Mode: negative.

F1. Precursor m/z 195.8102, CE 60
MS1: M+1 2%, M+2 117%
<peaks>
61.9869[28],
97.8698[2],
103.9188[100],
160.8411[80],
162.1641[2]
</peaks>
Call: Likely inorganic or metal-containing ion. A better scan would help confirm this. RT = 503 s

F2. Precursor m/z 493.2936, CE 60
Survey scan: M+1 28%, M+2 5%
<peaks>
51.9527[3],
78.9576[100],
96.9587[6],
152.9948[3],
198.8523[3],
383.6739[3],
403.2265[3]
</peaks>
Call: Ion formula probably C24H46O8P-. A better scan would help confirm this. RT = 503 s

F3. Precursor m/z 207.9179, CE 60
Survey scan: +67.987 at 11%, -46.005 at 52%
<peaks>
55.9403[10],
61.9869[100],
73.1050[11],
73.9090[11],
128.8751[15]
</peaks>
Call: Likely inorganic or metal-containing ion. RT = 505 s

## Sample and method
Species: Rattus norvegicus
MS platform: Thermo Q Exactive Orbitrap
Material: feces
Time: 2 weeks
Treatment: normal saline (CCl4 model control)
Health: CCl4-induced liver fibrosis
Project: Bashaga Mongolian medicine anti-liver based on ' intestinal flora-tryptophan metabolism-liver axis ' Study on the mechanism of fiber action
